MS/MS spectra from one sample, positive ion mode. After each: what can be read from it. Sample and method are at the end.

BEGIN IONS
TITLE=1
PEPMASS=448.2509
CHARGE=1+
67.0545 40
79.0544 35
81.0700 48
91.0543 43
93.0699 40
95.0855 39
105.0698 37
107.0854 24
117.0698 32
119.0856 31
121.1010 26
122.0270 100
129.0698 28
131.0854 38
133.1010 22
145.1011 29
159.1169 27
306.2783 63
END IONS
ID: Ion formula probably C25H38NO4S+. Confidence 0.53. Elutes at 4.9 min.
Assigned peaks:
- 67.0545: C5H7+
- 79.0544: C6H7+
- 81.0700: C6H9+
- 91.0543: C7H7+
- 93.0699: C7H9+
- 95.0855: C7H11+
- 105.0698: C8H9+
- 107.0854: C8H11+
- 117.0698: C9H9+
- 119.0856: C9H11+
- 122.0270: C3H8NO2S+
- 129.0698: C10H9+
- 131.0854: C10H11+
- 133.1010: C10H13+
- 145.1011: C11H13+
- 159.1169: C12H15+

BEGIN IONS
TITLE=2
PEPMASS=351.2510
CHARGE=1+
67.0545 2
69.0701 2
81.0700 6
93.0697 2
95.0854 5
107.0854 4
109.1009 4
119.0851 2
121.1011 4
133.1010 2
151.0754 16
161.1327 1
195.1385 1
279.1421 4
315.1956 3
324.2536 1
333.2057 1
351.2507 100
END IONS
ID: Ion formula probably C21H35O4+. A better scan would help confirm this. Confidence 0.85. Elutes at 4.9 min.
Assigned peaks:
- 67.0545: C5H7+
- 69.0701: C5H9+
- 81.0700: C6H9+
- 93.0697: C7H9+
- 95.0854: C7H11+
- 107.0854: C8H11+
- 109.1009: C8H13+
- 119.0851: C9H11+
- 133.1010: C10H13+
- 151.0754: C9H11O2+
- 161.1327: C12H17+
- 195.1385: C12H19O2+
- 351.2507: C21H35O4+ precursor

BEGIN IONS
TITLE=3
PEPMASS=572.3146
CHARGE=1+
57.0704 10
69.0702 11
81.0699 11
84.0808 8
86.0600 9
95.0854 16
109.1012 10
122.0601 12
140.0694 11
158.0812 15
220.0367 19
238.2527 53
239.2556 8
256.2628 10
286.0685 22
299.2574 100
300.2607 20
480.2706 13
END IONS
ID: Low-mass fragments fit 109.1012 C8H13+, 95.0854 C7H11+, 86.0600 C4H8NO+, 84.0808 C5H10N+, 81.0699 C6H9+, 69.0702 C5H9+, 57.0704 C4H9+. No formula scored well. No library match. Elutes at 4.9 min.

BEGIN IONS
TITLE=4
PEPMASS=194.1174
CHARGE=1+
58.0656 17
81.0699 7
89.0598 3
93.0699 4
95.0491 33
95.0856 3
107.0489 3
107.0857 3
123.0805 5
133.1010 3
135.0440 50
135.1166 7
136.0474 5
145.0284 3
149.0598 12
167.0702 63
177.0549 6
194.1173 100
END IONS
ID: Composition C11H16NO2+; not identified further. Confidence 0.97. Elutes at 4.9 min.
Assigned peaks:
- 58.0656: C3H8N+
- 81.0699: C6H9+
- 93.0699: C7H9+
- 95.0491: C6H7O+ (loss of C5H9NO)
- 95.0856: C7H11+ (loss of C4H5NO2)
- 107.0489: C7H7O+ (loss of C4H9NO)
- 107.0857: C8H11+ (loss of C3H5NO2)
- 123.0805: C8H11O+ (loss of C3H5NO)
- 133.1010: C10H13+ (loss of CH3NO2)
- 135.0440: C8H7O2+ (loss of C3H9N)
- 135.1166: C10H15+ (loss of CHNO2)
- 149.0598: C9H9O2+ (loss of C2H7N)
- 194.1173: C11H16NO2+ precursor

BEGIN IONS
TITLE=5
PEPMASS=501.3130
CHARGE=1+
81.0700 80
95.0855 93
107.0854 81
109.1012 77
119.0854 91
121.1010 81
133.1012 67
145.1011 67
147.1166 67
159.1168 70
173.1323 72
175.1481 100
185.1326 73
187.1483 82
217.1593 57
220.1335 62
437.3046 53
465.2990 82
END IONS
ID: Low-mass fragments fit 173.1323 C13H17+, 159.1168 C12H15+, 147.1166 C11H15+, 145.1011 C11H13+, 133.1012 C10H13+, 119.0854 C9H11+, 109.1012 C8H13+, 107.0854 C8H11+, 95.0855 C7H11+, 81.0700 C6H9+. No formula scored well. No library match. Elutes at 4.9 min.

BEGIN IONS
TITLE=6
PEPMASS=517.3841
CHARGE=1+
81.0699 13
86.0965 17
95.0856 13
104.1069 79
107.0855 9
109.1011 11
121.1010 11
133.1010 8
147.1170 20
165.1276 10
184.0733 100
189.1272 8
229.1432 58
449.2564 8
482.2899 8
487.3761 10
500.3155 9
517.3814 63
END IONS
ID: Mass differences fit CH2O to 487.3761. Low-mass fragments fit 147.1170 C11H15+, 133.1010 C10H13+, 109.1011 C8H13+, 107.0855 C8H11+, 104.1069 C5H14NO+, 95.0856 C7H11+, 86.0965 C5H12N+, 81.0699 C6H9+. No formula scored well. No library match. Elutes at 4.9 min.

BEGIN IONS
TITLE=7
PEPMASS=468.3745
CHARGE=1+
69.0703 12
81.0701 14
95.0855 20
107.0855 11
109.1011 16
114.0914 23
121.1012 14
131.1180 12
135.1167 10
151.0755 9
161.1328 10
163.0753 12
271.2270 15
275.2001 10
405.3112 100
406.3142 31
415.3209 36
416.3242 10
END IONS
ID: Low-mass fragments fit 161.1328 C12H17+, 135.1167 C10H15+, 109.1011 C8H13+, 107.0855 C8H11+, 95.0855 C7H11+, 81.0701 C6H9+, 69.0703 C5H9+. No formula scored well. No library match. Elutes at 4.9 min.

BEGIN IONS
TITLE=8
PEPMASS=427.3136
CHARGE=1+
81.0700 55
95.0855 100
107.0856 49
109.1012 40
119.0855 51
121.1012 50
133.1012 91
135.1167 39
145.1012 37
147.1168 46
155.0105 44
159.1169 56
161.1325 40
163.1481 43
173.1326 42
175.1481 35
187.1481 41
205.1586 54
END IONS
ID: Low-mass fragments fit 173.1326 C13H17+, 163.1481 C12H19+, 161.1325 C12H17+, 159.1169 C12H15+, 147.1168 C11H15+, 145.1012 C11H13+, 135.1167 C10H15+, 133.1012 C10H13+, 119.0855 C9H11+, 109.1012 C8H13+, 107.0856 C8H11+, 95.0855 C7H11+, 81.0700 C6H9+. Formula candidates: C23H43N2O5+ (95% of fragment height). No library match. Elutes at 4.9 min.

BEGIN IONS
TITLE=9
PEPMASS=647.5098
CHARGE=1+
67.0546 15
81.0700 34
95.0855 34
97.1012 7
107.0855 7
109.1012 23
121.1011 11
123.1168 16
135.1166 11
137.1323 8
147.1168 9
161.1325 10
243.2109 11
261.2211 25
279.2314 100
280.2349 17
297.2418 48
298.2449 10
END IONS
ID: Ion formula probably C36H71O9+. Another ion of the same compound would help confirm this. Confidence 0.87. Elutes at 4.9 min.
Assigned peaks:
- 67.0546: C5H7+
- 81.0700: C6H9+
- 95.0855: C7H11+
- 97.1012: C7H13+
- 107.0855: C8H11+
- 109.1012: C8H13+
- 123.1168: C9H15+
- 135.1166: C10H15+
- 137.1323: C10H17+
- 147.1168: C11H15+
- 161.1325: C12H17+
- 243.2109: C18H27+
- 261.2211: C18H29O+
- 279.2314: C18H31O2+
- 297.2418: C18H33O3+

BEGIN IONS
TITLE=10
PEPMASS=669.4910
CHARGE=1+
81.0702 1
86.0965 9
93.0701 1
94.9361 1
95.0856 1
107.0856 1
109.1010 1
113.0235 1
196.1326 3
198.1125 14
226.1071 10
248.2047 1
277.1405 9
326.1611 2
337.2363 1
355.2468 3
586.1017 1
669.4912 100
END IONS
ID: Low-mass fragments fit 113.0235 C5H5O3+, 109.1010 C8H13+, 107.0856 C8H11+, 95.0856 C7H11+, 93.0701 C7H9+, 86.0965 C5H12N+, 81.0702 C6H9+. No formula scored well. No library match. Elutes at 4.9 min.

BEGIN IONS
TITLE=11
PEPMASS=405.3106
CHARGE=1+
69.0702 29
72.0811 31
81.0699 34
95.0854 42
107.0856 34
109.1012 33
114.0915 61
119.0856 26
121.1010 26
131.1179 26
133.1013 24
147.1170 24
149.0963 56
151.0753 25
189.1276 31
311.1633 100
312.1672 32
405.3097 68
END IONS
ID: Ion formula probably C24H41N2O3+. Another ion of the same compound would help confirm this. Confidence 0.78. Elutes at 4.9 min.
Assigned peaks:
- 69.0702: C5H9+
- 72.0811: C4H10N+
- 81.0699: C6H9+
- 95.0854: C7H11+
- 107.0856: C8H11+
- 109.1012: C8H13+
- 114.0915: C6H12NO+
- 119.0856: C9H11+
- 131.1179: C6H15N2O+
- 133.1013: C10H13+
- 147.1170: C11H15+
- 149.0963: C10H13O+
- 151.0753: C9H11O2+
- 189.1276: C13H17O+
- 405.3097: C24H41N2O3+ precursor

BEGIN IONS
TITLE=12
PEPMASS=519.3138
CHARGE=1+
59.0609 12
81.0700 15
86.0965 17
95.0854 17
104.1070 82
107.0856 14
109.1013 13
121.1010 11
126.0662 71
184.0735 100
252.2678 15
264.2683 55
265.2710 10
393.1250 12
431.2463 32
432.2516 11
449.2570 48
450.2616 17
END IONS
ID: Low-mass fragments fit 109.1013 C8H13+, 107.0856 C8H11+, 104.1070 C5H14NO+, 95.0854 C7H11+, 86.0965 C5H12N+, 81.0700 C6H9+, 59.0609 C2H7N2+. No formula scored well. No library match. Elutes at 4.9 min.

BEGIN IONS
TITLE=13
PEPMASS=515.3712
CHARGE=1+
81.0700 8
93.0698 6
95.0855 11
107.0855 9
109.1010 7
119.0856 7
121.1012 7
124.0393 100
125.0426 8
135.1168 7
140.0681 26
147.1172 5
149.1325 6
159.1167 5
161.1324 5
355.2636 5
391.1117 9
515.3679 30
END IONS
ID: Composition C32H51O5+; not identified further. A better scan would help confirm this. Some main peaks are unassigned, so the spectrum may be mixed. Elutes at 4.9 min.

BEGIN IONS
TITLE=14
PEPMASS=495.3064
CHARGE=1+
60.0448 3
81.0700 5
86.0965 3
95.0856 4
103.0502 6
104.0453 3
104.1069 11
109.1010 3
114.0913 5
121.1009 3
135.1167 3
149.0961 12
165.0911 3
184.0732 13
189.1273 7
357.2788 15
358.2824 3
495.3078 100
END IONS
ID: Low-mass fragments fit 135.1167 C10H15+, 109.1010 C8H13+, 104.1069 C5H14NO+, 95.0856 C7H11+, 86.0965 C5H12N+, 81.0700 C6H9+, 60.0448 C2H6NO+. Formula candidates: C26H43N2O7+ (96% of fragment height). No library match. Elutes at 5.0 min.

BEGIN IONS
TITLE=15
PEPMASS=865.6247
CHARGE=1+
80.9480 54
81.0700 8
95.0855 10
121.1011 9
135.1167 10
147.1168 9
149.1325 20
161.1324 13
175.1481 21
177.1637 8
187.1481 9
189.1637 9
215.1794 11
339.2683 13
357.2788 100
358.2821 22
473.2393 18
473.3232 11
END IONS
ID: Ion formula probably C50H86N2NaO8+. Another ion of the same compound would help confirm this. Confidence 0.69. Elutes at 5.0 min.
Assigned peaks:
- 81.0700: C6H9+
- 95.0855: C7H11+
- 135.1167: C10H15+
- 147.1168: C11H15+
- 149.1325: C11H17+
- 161.1324: C12H17+
- 175.1481: C13H19+
- 177.1637: C13H21+
- 187.1481: C14H19+
- 189.1637: C14H21+
- 215.1794: C16H23+
- 339.2683: C24H35O+
- 357.2788: C24H37O2+

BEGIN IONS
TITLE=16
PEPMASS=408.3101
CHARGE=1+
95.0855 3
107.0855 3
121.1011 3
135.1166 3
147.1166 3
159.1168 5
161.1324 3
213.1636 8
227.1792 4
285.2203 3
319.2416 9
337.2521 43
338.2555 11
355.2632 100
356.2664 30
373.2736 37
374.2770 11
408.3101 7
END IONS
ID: [M+NH4]+ of C24H38O4; a weak lead is 7alpha-hydroxy-3-oxo-5beta-cholan-24-oate, CC(CCC(=O)O)C1CCC2C3C(O)CC4CC(=O)CCC4(C)C3CCC12C or something close to it. Likely class: Steroids and steroid derivatives. Confidence 0.68. Elutes at 5.0 min.
Assigned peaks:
- 159.1168: C12H15+
- 213.1636: C16H21+
- 319.2416: C24H31+ (loss of H11NO4)
- 337.2521: C24H33O+ (loss of H9NO3)
- 355.2632: C24H35O2+ (loss of 2 H2O + NH3)
- 373.2736: C24H37O3+ (loss of H2O + NH3)
- 408.3101: C24H42NO4+ precursor
Possible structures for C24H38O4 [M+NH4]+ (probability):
- Apocholic acid, CC(CCC(=O)O)C1CCC2=C3CCC4CC(O)CCC4(C)C3CC(O)C21C 0.30
- 7alpha-hydroxy-3-oxo-5beta-cholan-24-oate, CC(CCC(=O)O)C1CCC2C3C(O)CC4CC(=O)CCC4(C)C3CCC12C 0.12
- not listed 0.58

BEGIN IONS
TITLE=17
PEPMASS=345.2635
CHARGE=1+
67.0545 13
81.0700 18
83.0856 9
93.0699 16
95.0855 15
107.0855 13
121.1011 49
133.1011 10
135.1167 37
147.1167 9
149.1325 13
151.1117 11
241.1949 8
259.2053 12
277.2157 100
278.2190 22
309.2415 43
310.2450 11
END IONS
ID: A weak lead: FA 18:1;O3 methyl ester, C19H36O5, [M+H]+. Confidence 0.51. Elutes at 5.0 min.
Assigned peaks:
- 67.0545: C5H7+
- 81.0700: C6H9+
- 83.0856: C6H11+
- 93.0699: C7H9+
- 95.0855: C7H11+
- 107.0855: C8H11+
- 133.1011: C10H13+
- 135.1167: C10H15+
- 147.1167: C11H15+
- 149.1325: C11H17+
- 151.1117: C10H15O+
- 241.1949: C18H25+
- 259.2053: C18H27O+ (loss of CH10O4)
- 277.2157: C18H29O2+ (loss of CH8O3)
- 309.2415: C19H33O3+ (loss of 2 H2O)

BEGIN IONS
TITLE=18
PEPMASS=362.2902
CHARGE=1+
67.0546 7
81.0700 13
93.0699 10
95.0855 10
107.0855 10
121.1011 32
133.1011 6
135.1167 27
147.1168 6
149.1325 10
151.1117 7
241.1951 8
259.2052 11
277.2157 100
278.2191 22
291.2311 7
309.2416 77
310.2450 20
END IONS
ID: A weak lead: FA 18:1;O3 methyl ester, C19H36O5, [M+NH4]+. Confidence 0.68. Elutes at 5.0 min.
Assigned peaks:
- 67.0546: C5H7+
- 81.0700: C6H9+
- 93.0699: C7H9+
- 95.0855: C7H11+
- 107.0855: C8H11+
- 133.1011: C10H13+
- 135.1167: C10H15+
- 147.1168: C11H15+
- 149.1325: C11H17+
- 151.1117: C10H15O+
- 259.2052: C18H27O+
- 277.2157: C18H29O2+ (loss of CH11NO3)
- 291.2311: C19H31O2+ (loss of H9NO3)
- 309.2416: C19H33O3+ (loss of 2 H2O + NH3)

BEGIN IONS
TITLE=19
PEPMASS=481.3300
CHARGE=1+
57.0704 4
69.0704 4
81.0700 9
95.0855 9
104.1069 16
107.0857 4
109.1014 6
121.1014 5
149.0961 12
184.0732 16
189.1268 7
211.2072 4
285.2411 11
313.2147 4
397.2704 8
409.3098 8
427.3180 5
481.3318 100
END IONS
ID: Low-mass fragments fit 109.1014 C8H13+, 107.0857 C8H11+, 104.1069 C5H14NO+, 95.0855 C7H11+, 81.0700 C6H9+, 69.0704 C5H9+, 57.0704 C4H9+. No formula scored well. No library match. Elutes at 5.0 min.

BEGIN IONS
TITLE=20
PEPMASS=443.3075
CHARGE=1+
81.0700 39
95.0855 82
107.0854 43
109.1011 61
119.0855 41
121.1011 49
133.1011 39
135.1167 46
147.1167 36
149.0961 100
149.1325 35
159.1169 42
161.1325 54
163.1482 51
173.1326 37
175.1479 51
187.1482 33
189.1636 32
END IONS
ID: Low-mass fragments fit 173.1326 C13H17+, 163.1482 C12H19+, 161.1325 C12H17+, 159.1169 C12H15+, 149.1325 C11H17+, 147.1167 C11H15+, 135.1167 C10H15+, 133.1011 C10H13+, 119.0855 C9H11+, 109.1011 C8H13+, 107.0854 C8H11+, 95.0855 C7H11+, 81.0700 C6H9+. No formula scored well. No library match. Elutes at 5.0 min.

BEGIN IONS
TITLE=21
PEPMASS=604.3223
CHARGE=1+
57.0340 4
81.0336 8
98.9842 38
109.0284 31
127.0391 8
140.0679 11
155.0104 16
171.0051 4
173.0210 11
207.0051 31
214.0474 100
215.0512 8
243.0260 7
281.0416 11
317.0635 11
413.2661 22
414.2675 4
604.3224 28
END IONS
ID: C34H47NNaO7+; most likely C34H47NO7 as [M+Na]+. No structure assigned. A better scan would help confirm this. Confidence 0.77. Elutes at 5.0 min.
Assigned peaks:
- 81.0336: C5H5O+
- 109.0284: C6H5O2+
- 127.0391: C6H7O3+
- 140.0679: C5H11NNaO2+
- 173.0210: C8H6NaO3+
- 214.0474: C10H9NNaO3+
- 243.0260: C11H8NaO5+
- 281.0416: C14H10NaO5+
- 604.3224: C34H47NNaO7+ precursor
Possible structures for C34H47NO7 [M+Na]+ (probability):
- CC(CCC(=O)O)C1CCC2C3C(O)CC4CC(OC(=O)CC5C(=O)Nc6ccccc65)CCC4(C)C3CC(O)C12C (in silico) 0.14
- not listed 0.86

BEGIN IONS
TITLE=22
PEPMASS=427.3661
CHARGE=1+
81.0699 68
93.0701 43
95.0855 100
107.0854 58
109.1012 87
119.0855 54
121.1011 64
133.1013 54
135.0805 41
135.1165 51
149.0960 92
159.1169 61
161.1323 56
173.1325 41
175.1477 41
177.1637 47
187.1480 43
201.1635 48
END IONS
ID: Low-mass fragments fit 173.1325 C13H17+, 161.1323 C12H17+, 159.1169 C12H15+, 135.1165 C10H15+, 133.1013 C10H13+, 119.0855 C9H11+, 109.1012 C8H13+, 107.0854 C8H11+, 95.0855 C7H11+, 93.0701 C7H9+, 81.0699 C6H9+. Formula candidates: C28H47N2O+ (100% of fragment height). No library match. Elutes at 5.0 min.

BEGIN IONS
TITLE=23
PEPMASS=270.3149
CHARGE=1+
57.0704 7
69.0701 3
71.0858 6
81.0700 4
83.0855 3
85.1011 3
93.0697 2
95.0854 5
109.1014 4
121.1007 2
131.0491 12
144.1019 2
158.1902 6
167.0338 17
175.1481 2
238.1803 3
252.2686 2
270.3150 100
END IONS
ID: Ion formula probably C18H40N+. Possibly formed in the source. Elutes at 5.0 min.

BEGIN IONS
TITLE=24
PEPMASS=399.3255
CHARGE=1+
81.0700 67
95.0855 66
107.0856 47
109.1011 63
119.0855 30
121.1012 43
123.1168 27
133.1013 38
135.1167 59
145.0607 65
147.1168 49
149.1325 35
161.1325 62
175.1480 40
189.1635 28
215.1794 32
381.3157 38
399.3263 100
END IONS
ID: Mass differences fit H2O to 381.3157. Low-mass fragments fit 161.1325 C12H17+, 149.1325 C11H17+, 147.1168 C11H15+, 135.1167 C10H15+, 133.1013 C10H13+, 123.1168 C9H15+, 119.0855 C9H11+, 109.1011 C8H13+, 107.0856 C8H11+, 95.0855 C7H11+, 81.0700 C6H9+. No formula scored well. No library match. Elutes at 5.1 min.

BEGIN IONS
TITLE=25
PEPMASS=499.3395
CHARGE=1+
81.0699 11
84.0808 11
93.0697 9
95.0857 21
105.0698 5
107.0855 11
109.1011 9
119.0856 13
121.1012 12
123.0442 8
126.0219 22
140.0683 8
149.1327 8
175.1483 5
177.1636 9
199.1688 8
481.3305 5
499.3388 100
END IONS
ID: Mass differences fit H2O to 481.3305. Low-mass fragments fit 149.1327 C11H17+, 119.0856 C9H11+, 109.1011 C8H13+, 107.0855 C8H11+, 105.0698 C8H9+, 95.0857 C7H11+, 93.0697 C7H9+, 84.0808 C5H10N+, 81.0699 C6H9+. No formula scored well. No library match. Elutes at 5.1 min.

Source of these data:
Organism: Mus musculus
Mass spectrometer: Q Exactive
Study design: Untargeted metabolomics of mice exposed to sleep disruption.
Preparation in this study: C18 reversed-phase UHPLC with Thermo Q Exactive, positive polarity LC-MS/MS.
Treatment: sleep disruption (group not specified)
Method: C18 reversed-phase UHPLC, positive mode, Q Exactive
Strain: C57BL/6N
Study: ONR MouseStudy
